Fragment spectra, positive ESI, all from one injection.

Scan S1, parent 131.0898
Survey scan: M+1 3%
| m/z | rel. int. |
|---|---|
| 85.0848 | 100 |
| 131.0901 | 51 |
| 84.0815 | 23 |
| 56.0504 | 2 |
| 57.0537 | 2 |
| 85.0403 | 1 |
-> Ion formula C6H12NO2+; adduct and structure open. What was isolated is the M+1 isotope of that ion. RT = 535 s

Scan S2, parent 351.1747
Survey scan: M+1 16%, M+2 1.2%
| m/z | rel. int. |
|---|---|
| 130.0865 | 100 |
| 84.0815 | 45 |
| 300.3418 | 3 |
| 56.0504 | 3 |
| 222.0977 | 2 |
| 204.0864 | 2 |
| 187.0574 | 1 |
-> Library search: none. Tentative formulas, best first: C14H27N2O8+ (score 0.24, explains 93%). By mass alone: 84.0815 C5H10N+. Commonly read as 84.0815 (lysine or pipecolate immonium), though other structures fit. RT = 537 s

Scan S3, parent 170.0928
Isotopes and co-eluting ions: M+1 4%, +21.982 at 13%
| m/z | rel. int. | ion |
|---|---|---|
| 124.0873 | 100 | C6H10N3+ loss of CH2O2 |
| 170.0928 | 56 | C7H12N3O2+ precursor |
| 83.0611 | 15 | C4H7N2+ loss of C3H5NO2 |
| 109.0766 | 15 | C6H9N2+ loss of CH3NO2 |
| 96.0688 | 7 |  |
| 97.0765 | 5 | C5H9N2+ loss of C2H3NO2 |
| 56.0503 | 4 |  |
| 81.0454 | 4 |  |
| 68.0503 | 3 |  |
| 125.0715 | 1 |  |
-> [M+H]+ of C7H11N3O2, probably 1-Methyl-L-histidine, Cn1cnc(CC(N)C(=O)O)c1. Likely class: Carboxylic acids and derivatives. RT = 539 s.
Structure candidates for C7H11N3O2 [M+H]+, most likely first: 1-Methyl-L-histidine, Cn1cnc(CC(N)C(=O)O)c1 (0.88); not listed (0.12)

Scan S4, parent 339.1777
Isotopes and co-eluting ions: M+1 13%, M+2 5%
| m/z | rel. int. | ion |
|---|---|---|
| 204.0871 | 100 | C9H10N5O+ loss of C5H13NO3 |
| 222.0975 | 55 |  |
| 186.0764 | 34 | C8H12NO4+ loss of C6H11N5 |
| 138.0552 | 30 | C7H8NO2+ |
| 126.0552 | 19 | C6H8NO2+ |
| 72.0817 | 19 | C4H10N+ |
| 168.0657 | 17 | C8H10NO3+ loss of C6H13N5O |
| 144.0659 | 14 | C6H10NO3+ loss of C8H13N5O |
| 96.0451 | 14 | C5H6NO+ |
| 118.0866 | 12 | C5H12NO2+ |
| 84.0453 | 10 | C4H6NO+ |
| 300.3480 | 8 |  |
| 98.0604 | 6 | C5H8NO+ |
| 69.0346 | 4 |  |
| 60.0456 | 4 |  |
| 55.0553 | 3 |  |
| 81.0343 | 2 |  |
| 97.0293 | 2 |  |
| 70.0662 | 1 |  |
| 107.8775 | 1 |  |
| 109.0290 | 1 |  |
-> [2M+H]+ of C7H11N3O2, probably 1-Methyl-L-histidine, Cn1cnc(CC(N)C(=O)O)c1. This ion alone may not settle the call. RT = 542 s

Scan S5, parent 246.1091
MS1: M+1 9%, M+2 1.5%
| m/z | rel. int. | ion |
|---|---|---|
| 114.0666 | 100 | C4H8N3O+ loss of C5H8O4 |
| 246.1087 | 59 | C9H16N3O5+ precursor |
| 73.0292 | 11 | C3H5O2+ loss of C6H11N3O3 |
| 86.0719 | 2 |  |
| 61.0292 | 2 |  |
| 115.0390 | 1 |  |
-> Best ion formula, uncertain: C9H16N3O5+. RT = 545 s

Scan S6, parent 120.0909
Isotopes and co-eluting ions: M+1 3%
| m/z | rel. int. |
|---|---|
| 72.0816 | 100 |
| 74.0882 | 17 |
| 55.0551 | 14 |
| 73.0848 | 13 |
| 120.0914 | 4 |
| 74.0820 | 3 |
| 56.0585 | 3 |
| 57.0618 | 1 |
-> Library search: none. Formula: undetermined. By mass alone: 72.0816 C4H10N+, 55.0551 C4H7+. RT = 545 s

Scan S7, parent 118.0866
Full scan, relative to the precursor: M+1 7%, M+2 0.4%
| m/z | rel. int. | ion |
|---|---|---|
| 72.0816 | 100 | C4H10N+ loss of CH2O2 |
| 55.0551 | 14 | C4H7+ loss of CH5NO2 |
| 118.0865 | 3 | C5H12NO2+ precursor |
-> Ion formula C5H12NO2+; adduct and structure open. Likely class: Carboxylic acids and derivatives. RT = 546 s

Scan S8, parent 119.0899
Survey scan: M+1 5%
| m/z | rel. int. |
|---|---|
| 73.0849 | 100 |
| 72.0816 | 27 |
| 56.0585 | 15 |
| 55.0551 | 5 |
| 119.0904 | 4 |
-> Ion formula C5H12NO2+; adduct and structure open. What was isolated is the M+1 isotope of that ion. RT = 554 s

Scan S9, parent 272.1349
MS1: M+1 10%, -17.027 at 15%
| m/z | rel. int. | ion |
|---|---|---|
| 93.0553 | 100 | C3H9O3+ loss of C6H13NO5 |
| 163.0603 | 64 | C6H11O5+ loss of C3H11NO3 |
| 145.0495 | 49 | C6H9O4+ loss of C3H13NO4 |
| 85.0292 | 46 | C4H5O2+ loss of C5H17NO6 |
| 91.0396 | 38 | C3H7O3+ loss of C6H15NO5 |
| 61.0293 | 35 | C2H5O2+ |
| 75.0449 | 23 | C3H7O2+ loss of C6H15NO6 |
| 127.0391 | 21 | C6H7O3+ loss of C3H15NO5 |
| 97.0292 | 17 | C5H5O2+ loss of C4H17NO6 |
| 57.0346 | 14 | C3H5O+ |
| 73.0295 | 12 | C3H5O2+ loss of C6H17NO6 |
| 255.1084 | 5 | C9H19O8+ loss of NH3 |
| 87.9302 | 3 |  |
| 131.0852 | 3 |  |
| 83.9027 | 3 |  |
| 163.1819 | 3 |  |
| 80.1060 | 2 |  |
| 76.8834 | 2 |  |
| 83.9698 | 2 |  |
| 107.8772 | 2 |  |
| 58.9298 | 2 |  |
-> [M+NH4]+ of C9H18O8; a weak lead is 2-(alpha-galactosyl)glycerol, OCC(CO)OC1OC(CO)C(O)C(O)C1O or something close to it. Likely class: Glycerolipids. RT = 554 s.
Structure candidates for C9H18O8 [M+NH4]+, most likely first: 2-(alpha-galactosyl)glycerol, OCC(CO)OC1OC(CO)C(O)C(O)C1O (0.62); OCC(O)COC1OC(CO)C(O)C(O)C1O (0.19); not listed (0.19)

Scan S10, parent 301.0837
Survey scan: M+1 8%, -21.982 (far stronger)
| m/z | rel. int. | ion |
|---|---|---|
| 301.0831 | 100 | C10H18N2NaO5S+ precursor |
| 172.0405 | 46 | C5H11NNaO2S+ loss of C5H7NO3 |
| 152.0321 | 30 | C5H7NNaO3+ loss of C5H11NO2S |
| 283.0725 | 14 | C10H16N2NaO4S+ loss of H2O |
| 256.0618 | 4 | C9H15NNaO4S+ loss of CH3NO |
| 170.0422 | 3 | C5H9NNaO4+ loss of C5H9NOS |
| 265.0614 | 2 |  |
| 284.0548 | 1 |  |
| 83.9921 | 1 |  |
| 207.0003 | 1 |  |
| 159.0591 | 1 |  |
| 119.9857 | 1 |  |
-> [M+Na]+ of C10H18N2O5S; best candidate, uncertain: gamma-Glutamylmethionine, CSCCC(NC(=O)CCC(N)C(=O)O)C(=O)O. RT = 556 s.
Structure candidates for C10H18N2O5S [M+Na]+, most likely first: gamma-Glutamylmethionine, CSCCC(NC(=O)CCC(N)C(=O)O)C(=O)O (0.63); not listed (0.37)

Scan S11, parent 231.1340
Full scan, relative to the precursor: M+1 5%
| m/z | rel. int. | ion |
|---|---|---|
| 116.0710 | 100 | C5H10NO2+ loss of C5H9NO2 |
| 70.0660 | 56 | C4H8N+ loss of C6H11NO4 |
-> Ion formula C10H19N2O4+; adduct and structure open. RT = 559 s

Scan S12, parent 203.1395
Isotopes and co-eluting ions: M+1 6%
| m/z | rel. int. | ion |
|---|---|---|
| 100.0763 | 100 | C5H10NO+ loss of C4H9NO2 |
| 203.1393 | 78 | C9H19N2O3+ precursor |
| 126.0917 | 11 | C7H12NO+ loss of C2H7NO2 |
| 185.1288 | 8 | C9H17N2O2+ loss of H2O |
| 125.1076 | 6 | C7H13N2+ loss of C2H6O3 |
| 72.0453 | 6 | C3H6NO+ loss of C6H13NO2 |
| 186.1130 | 5 | C9H16NO3+ loss of NH3 |
| 58.0660 | 4 |  |
| 143.1178 | 3 |  |
| 98.0606 | 3 |  |
| 70.0661 | 1 |  |
| 116.0711 | 1 |  |
-> [M+H]+ of C9H18N2O3; best candidate, uncertain: N-Acetylisoputreanine, CC(=O)NCCCNCCCC(=O)O. Likely class: Carboxylic acids and derivatives. RT = 560 s.
Structure candidates for C9H18N2O3 [M+H]+, most likely first: N-Acetylisoputreanine, CC(=O)NCCCNCCCC(=O)O (0.68); not listed (0.32)

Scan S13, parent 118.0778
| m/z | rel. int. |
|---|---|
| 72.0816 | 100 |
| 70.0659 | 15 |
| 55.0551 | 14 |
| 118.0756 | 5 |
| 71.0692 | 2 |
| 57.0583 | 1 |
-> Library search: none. Formula: undetermined. By mass alone: 55.0551 C4H7+. The spectrum may be mixed. RT = 560 s

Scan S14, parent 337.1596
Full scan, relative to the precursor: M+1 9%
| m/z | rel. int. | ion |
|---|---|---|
| 116.0710 | 100 | C5H10NO2+ |
| 70.0660 | 48 | C4H8N+ |
| 204.0867 | 6 | C8H14NO5+ loss of C5H11NO3 |
| 222.0970 | 4 | C8H16NO6+ loss of C5H9NO2 |
| 186.0764 | 3 |  |
| 300.3514 | 2 |  |
| 138.0549 | 2 |  |
-> Best ion formula, uncertain: C13H25N2O8+. RT = 579 s.
Structure candidates for C13H24N2O8 [M+H]+, most likely first: CC(=O)NC1C(O)OC(CO)C(O)C1OC(C)CNCC(=O)O (0.43); not listed (0.57)

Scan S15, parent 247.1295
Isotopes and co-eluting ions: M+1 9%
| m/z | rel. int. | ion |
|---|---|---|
| 118.0866 | 100 | C5H12NO2+ loss of C5H7NO3 |
| 72.0816 | 84 | C4H10N+ valine immonium |
| 84.0451 | 55 | C4H6NO+ loss of C6H13NO4 |
| 247.1296 | 46 | C10H19N2O5+ precursor |
| 184.0971 | 23 | C9H14NO3+ loss of CH5NO2 |
| 230.1021 | 20 | C10H16NO5+ loss of NH3 |
| 130.0501 | 15 | C5H8NO3+ loss of C5H11NO2 |
| 86.0973 | 12 | C5H12N+ loss of C5H7NO5 |
| 55.0551 | 10 | C4H7+ loss of C6H12N2O5 |
| 124.0865 | 9 |  |
| 56.0504 | 7 | C3H6N+ loss of C7H13NO5 |
| 77.9402 | 2 |  |
| 85.0656 | 2 |  |
| 159.0608 | 2 |  |
| 156.1023 | 2 |  |
| 84.9047 | 1 |  |
| 84.0819 | 1 |  |
| 98.0997 | 1 |  |
| 108.0028 | 1 |  |
| 77.8976 | 1 |  |
| 51.0427 | 1 |  |
| 58.9355 | 1 |  |
-> [M+H]+ of C10H18N2O5, probably gamma-glutamylvaline, CC(C)C(NC(=O)CCC(N)C(=O)O)C(=O)O. Likely class: Carboxylic acids and derivatives. RT = 587 s.
Structure candidates for C10H18N2O5 [M+H]+, most likely first: gamma-glutamylvaline, CC(C)C(NC(=O)CCC(N)C(=O)O)C(=O)O (0.70); 2-amino-5-[[(1S)-1-carboxybutyl]amino]-5-oxopentanoic acid, CCCC(NC(=O)CCC(N)C(=O)O)C(=O)O (0.04); not listed (0.26)

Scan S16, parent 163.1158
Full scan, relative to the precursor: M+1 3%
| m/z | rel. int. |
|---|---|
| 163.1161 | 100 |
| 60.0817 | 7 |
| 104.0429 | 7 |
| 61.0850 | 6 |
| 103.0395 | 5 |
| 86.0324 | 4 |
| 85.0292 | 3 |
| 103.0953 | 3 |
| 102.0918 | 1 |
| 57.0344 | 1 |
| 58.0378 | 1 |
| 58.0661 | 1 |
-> Ion formula C7H16NO3+; adduct and structure open. What was isolated is the M+1 isotope of that ion. RT = 590 s

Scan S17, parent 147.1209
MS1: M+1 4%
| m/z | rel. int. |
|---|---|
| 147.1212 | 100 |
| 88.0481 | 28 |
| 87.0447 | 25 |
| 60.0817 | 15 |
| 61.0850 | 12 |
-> Ion formula C7H16NO2+; adduct and structure open. What was isolated is the M+1 isotope of that ion. RT = 593 s

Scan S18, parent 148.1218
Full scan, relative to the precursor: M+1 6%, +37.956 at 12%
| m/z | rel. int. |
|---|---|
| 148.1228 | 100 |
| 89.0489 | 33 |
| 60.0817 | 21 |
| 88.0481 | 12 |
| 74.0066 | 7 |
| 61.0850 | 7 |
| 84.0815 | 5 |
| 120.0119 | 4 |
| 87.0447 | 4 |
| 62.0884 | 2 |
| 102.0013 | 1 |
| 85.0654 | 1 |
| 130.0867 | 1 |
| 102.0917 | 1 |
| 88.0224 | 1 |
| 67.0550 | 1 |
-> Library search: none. Formula: undetermined. Neutral losses: C3H9N to 89.0489. RT = 599 s

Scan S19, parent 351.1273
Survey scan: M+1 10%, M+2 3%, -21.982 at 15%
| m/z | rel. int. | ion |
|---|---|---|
| 351.1263 | 100 | C12H24NaO10+ precursor |
| 205.0684 | 13 | C6H14NaO6+ loss of C6H10O4 |
| 300.3404 | 1 |  |
-> Best ion formula, uncertain: C12H24NaO10+. RT = 599 s

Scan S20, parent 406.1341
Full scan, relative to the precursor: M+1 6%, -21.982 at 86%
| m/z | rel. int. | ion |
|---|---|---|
| 406.1321 | 100 | C14H25NNaO11+ precursor |
| 226.0686 | 3 | C8H13NNaO5+ loss of C6H12O6 |
| 203.0524 | 2 | C6H12NaO6+ |
| 244.0796 | 2 | C8H15NNaO6+ loss of C6H10O5 |
| 300.3409 | 2 |  |
-> Ion C14H25NNaO11+, likely [M+Na]+ of C14H25NO11; structure open. Likely class: Organooxygen compounds. RT = 604 s.
Structure candidates for C14H25NO11 [M+Na]+, most likely first: Glycan Lacto-N-biose, CC(=O)NC1C(O)OC(CO)C(O)C1OC1OC(CO)C(O)C(O)C1O (0.32); CC(=O)NC1C(CO)OC(O)C(O)C1OC1OC(CO)C(O)C(O)C1O (0.15); beta-GalNAc-(1->4)-Gal, CC(=O)NC1C(OC2C(CO)OC(O)C(O)C2O)OC(CO)C(O)C1O (0.12); Gal.beta.1-4GlcNAc, CC(=O)NC1C(O)OC(CO)C(OC2OC(CO)C(O)C(O)C2O)C1O (0.06); beta-Galp-(1->6)-GlcNAcp, CC(=O)NC1C(O)OC(COC2OC(CO)C(O)C(O)C2O)C(O)C1O (0.06); not listed (0.29)

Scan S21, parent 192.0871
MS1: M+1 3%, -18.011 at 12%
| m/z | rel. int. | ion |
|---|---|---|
| 146.0813 | 100 | C6H12NO3+ loss of CH2O2 |
| 192.0868 | 99 | C7H14NO5+ precursor |
| 156.0656 | 46 | C7H10NO3+ loss of 2 H2O |
| 128.0710 | 40 | C6H10NO2+ loss of CH2O2 + H2O |
| 84.0452 | 35 | C4H6NO+ loss of C3H8O4 |
| 82.0659 | 24 | C5H8N+ loss of C2H6O5 |
| 174.0751 | 17 |  |
| 100.0762 | 10 | C5H10NO+ loss of C2H4O4 |
| 146.0602 | 7 |  |
| 85.0292 | 4 |  |
| 110.0604 | 3 |  |
| 145.1001 | 2 |  |
| 76.9922 | 2 |  |
| 181.0990 | 2 |  |
| 56.0503 | 2 |  |
| 87.9717 | 2 |  |
| 84.0917 | 2 |  |
| 62.0612 | 2 |  |
| 88.1192 | 2 |  |
| 84.1188 | 2 |  |
| 150.8234 | 2 |  |
| 102.0084 | 1 |  |
-> [M+H]+ of C7H13NO5; best candidate, uncertain: 2-(2-hydroxyethylamino)pentanedioic acid, O=C(O)CCC(NCCO)C(=O)O. Likely class: Carboxylic acids and derivatives. RT = 609 s.
Structure candidates for C7H13NO5 [M+H]+, most likely first: 2-(2-hydroxyethylamino)pentanedioic acid, O=C(O)CCC(NCCO)C(=O)O (0.67); CC(C(O)O)N1CC(O)C1C(=O)O (in silico) (0.03); not listed (0.30)

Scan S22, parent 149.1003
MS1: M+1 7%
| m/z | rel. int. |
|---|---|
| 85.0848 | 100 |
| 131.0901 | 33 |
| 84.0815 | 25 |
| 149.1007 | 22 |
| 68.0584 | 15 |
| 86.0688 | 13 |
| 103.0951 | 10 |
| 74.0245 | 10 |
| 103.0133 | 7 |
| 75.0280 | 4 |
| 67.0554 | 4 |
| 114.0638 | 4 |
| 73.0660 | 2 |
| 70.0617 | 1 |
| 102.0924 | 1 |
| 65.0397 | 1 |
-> Ion formula C6H14NO3+; adduct and structure open. What was isolated is the M+1 isotope of that ion. RT = 611 s

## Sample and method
Organism or sample type: Homo sapiens
Acquired on: Thermo Q Exactive HF hybrid Orbitrap
Study design: Global polar stool metabolomics in children at high risk of peanut allergy, comparing those who developed peanut allergy with those who stayed tolerant. Stool was sampled in infancy and again in mid-childhood from the same children.
Run details: material: feces; time: infancy; clinical group: peanut allergic; allergic infant: Allergic infant; chromatography: HILIC; SeQuant ZIC-pHILIC (150 x 2.1 mm,5um)
Data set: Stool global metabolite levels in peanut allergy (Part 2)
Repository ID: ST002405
